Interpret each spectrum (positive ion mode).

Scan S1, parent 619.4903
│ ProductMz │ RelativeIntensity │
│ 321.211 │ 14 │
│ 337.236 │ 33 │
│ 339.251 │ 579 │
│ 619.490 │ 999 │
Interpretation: Tentative composition C36H68NaO6+. A better scan would help confirm this. Confidence 0.82. Observed at 9.0 min.
Peak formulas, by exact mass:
- 619.490 C36H68NaO6+ (precursor)
- 339.251 C18H36NaO4+
- 337.236 C18H34NaO4+

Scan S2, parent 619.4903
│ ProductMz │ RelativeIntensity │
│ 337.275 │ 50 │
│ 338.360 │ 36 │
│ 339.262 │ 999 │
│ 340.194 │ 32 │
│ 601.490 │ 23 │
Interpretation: Tentative composition C36H68NaO6+. A better scan would help confirm this. Some main peaks are unassigned, so the spectrum may be mixed. Observed at 9.0 min.

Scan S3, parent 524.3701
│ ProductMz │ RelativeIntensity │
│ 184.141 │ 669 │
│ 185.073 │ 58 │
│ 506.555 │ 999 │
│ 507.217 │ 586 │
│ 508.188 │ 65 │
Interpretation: Composition C26H55NO7P+; not identified further. Some main peaks are unassigned, so the spectrum may be mixed. Observed at 9.1 min.

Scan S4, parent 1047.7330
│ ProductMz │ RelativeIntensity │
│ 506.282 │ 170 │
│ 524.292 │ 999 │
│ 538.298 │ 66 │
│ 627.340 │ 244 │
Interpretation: Tentative composition C52H109N2O14P2+. A better scan would help confirm this. Some main peaks are unassigned, so the spectrum may be mixed. Observed at 9.1 min.

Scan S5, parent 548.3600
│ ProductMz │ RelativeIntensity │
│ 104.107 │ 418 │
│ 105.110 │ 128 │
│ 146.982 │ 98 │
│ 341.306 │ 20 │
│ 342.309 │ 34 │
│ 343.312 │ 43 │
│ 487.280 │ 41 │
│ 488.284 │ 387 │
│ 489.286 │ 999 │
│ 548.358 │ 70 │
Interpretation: Tentative composition C26H54NNaO7P+. What was isolated is the M+2 isotope of that ion. Observed at 9.2 min.

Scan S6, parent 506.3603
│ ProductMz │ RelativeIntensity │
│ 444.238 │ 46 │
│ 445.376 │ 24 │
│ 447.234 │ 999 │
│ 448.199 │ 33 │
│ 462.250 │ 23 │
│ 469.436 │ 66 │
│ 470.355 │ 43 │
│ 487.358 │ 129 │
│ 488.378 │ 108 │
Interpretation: Tentative composition C26H53NO6P+. A better scan would help confirm this. Some main peaks are unassigned, so the spectrum may be mixed. Observed at 9.3 min.

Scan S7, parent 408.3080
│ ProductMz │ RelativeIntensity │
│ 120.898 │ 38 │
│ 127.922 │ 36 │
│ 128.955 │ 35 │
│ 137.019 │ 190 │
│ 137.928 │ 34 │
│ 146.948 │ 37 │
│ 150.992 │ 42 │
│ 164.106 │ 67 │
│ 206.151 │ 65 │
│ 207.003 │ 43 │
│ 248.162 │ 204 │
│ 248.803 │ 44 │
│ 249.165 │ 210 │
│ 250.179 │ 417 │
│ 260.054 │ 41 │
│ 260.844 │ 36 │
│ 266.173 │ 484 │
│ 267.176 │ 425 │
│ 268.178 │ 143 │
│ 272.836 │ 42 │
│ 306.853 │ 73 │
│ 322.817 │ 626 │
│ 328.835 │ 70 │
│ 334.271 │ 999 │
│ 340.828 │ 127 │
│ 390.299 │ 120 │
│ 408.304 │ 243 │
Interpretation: Tentative composition C22H43NNaO4+. This ion alone may not settle the call. Confidence 0.82. Observed at 9.8 min.
Peak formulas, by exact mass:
- 408.304 C22H43NNaO4+ (precursor)
- 390.299 C22H41NNaO3+ loss of H2O
- 334.271 C19H37NNaO2+ loss of C3H6O2
- 266.173 C13H25NNaO3+ loss of C9H18O
- 250.179 C13H25NNaO2+ loss of C9H18O2
- 248.162 C13H23NNaO2+ loss of C9H20O2
- 206.151 C11H21NNaO+
- 164.106 C8H15NNaO+

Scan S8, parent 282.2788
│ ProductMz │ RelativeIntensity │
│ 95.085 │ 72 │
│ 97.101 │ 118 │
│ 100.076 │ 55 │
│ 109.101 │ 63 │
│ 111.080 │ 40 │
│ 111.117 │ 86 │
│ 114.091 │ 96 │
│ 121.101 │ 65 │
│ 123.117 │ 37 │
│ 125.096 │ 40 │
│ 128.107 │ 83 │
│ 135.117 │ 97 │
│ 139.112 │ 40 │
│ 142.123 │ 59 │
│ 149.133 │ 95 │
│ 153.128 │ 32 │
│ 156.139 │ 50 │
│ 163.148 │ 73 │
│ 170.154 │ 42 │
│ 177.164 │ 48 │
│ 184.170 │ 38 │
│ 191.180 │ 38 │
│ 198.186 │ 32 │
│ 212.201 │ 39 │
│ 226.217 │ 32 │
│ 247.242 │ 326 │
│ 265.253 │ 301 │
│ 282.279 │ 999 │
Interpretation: Tentatively the lipid FA 18:1 amide (C18H35NO, [M+H]+). Confidence 0.53. Observed at 9.8 min.
Peak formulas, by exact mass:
- 282.279 C18H36NO+ (precursor)
- 265.253 C18H33O+ loss of NH3
- 247.242 C18H31+ loss of H2O + NH3
- 226.217 C14H28NO+ loss of C4H8
- 212.201 C13H26NO+ loss of C5H10
- 198.186 C12H24NO+ loss of C6H12
- 184.170 C11H22NO+ loss of C7H14
- 170.154 C10H20NO+ loss of C8H16
- 156.139 C9H18NO+ loss of C9H18
- 153.128 C10H17O+ loss of C8H19N
- 149.133 C11H17+ loss of C7H19NO
- 142.123 C8H16NO+ loss of C10H20
- 139.112 C9H15O+ loss of C9H21N
- 135.117 C10H15+ loss of C8H21NO
- 128.107 C7H14NO+ loss of C11H22
- 125.096 C8H13O+ loss of C10H23N
- 123.117 C9H15+ loss of C9H21NO
- 121.101 C9H13+ loss of C9H23NO
- 114.091 C6H12NO+ loss of C12H24
- 111.117 C8H15+ loss of C10H21NO
- 111.080 C7H11O+ loss of C11H25N
- 109.101 C8H13+ loss of C10H23NO
- 100.076 C5H10NO+ loss of C13H26
- 97.101 C7H13+ loss of C11H23NO
- 95.085 C7H11+ loss of C11H25NO

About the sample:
Organism: Homo sapiens
Mass spectrometer: LTQ Velos ETD
Method: LC-MS/MS lipidomics, positive mode
Material: blood plasma
Clinical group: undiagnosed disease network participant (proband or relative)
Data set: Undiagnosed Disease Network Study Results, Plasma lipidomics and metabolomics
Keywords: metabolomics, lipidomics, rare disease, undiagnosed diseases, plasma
